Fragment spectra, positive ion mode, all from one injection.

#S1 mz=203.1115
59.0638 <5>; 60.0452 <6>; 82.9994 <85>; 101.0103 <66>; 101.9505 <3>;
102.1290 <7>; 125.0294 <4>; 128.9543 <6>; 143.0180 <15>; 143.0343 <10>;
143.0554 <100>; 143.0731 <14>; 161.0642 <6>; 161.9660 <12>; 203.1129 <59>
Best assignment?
Low-mass fragments fit 60.0452 C2H6NO+. Retention time: 18.0 min.

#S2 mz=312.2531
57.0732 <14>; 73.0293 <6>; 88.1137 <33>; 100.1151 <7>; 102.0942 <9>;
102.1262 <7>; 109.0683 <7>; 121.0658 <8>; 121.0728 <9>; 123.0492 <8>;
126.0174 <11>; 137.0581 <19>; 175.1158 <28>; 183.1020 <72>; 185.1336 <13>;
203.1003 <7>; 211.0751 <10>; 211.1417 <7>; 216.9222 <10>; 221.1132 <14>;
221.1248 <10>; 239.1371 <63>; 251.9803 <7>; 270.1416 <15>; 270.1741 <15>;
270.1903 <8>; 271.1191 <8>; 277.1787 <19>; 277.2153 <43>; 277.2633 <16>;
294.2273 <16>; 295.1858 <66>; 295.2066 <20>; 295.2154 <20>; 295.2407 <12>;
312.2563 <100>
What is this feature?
Best ion formula, uncertain: C18H34NO3+. Retention time: 18.2 min.

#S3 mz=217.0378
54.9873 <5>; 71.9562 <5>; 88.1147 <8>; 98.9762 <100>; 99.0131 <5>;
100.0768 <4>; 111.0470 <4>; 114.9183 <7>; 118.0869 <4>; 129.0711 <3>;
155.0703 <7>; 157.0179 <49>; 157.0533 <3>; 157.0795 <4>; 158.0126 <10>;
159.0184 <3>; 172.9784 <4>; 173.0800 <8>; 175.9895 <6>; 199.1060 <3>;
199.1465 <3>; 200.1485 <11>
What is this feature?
Mass differences fit C2H4O2 to 157.0179. Tentative formulas, best first: C5H15O5P2+, score 0.20. Retention time: 18.3 min.

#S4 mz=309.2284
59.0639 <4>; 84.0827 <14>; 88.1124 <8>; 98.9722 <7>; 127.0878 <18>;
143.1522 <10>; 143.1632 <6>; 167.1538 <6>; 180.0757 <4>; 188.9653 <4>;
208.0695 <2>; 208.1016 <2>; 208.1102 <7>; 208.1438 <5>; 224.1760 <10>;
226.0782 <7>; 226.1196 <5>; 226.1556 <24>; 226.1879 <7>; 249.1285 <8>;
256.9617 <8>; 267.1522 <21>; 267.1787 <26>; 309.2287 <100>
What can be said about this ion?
Low-mass fragments fit 127.0878 C6H11N2O+, 88.1124 C5H14N+. Retention time: 18.4 min.

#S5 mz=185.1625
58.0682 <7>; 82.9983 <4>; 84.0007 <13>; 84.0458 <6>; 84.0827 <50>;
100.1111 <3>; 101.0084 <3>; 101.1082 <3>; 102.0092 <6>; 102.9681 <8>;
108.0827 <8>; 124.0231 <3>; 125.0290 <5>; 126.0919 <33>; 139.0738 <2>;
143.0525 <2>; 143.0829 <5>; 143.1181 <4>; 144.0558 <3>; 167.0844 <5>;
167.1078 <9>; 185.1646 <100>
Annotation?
Best ion formula, uncertain: C10H21N2O+. Retention time: 19.4 min.

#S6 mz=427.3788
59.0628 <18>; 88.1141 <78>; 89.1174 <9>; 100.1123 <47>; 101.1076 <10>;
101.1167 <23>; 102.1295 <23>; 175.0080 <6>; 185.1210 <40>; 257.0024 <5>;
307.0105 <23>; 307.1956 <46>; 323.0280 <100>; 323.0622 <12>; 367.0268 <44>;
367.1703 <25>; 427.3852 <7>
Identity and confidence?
Low-mass fragments fit 101.1076 C5H13N2+, 100.1123 C6H14N+. Retention time: 19.5 min.

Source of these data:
Species: Mus musculus
Study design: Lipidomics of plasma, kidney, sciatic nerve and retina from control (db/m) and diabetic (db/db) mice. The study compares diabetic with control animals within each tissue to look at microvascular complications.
This injection: material: sciatic nerve; genotype: db/m; health: control; enos background: +/+
Dataset: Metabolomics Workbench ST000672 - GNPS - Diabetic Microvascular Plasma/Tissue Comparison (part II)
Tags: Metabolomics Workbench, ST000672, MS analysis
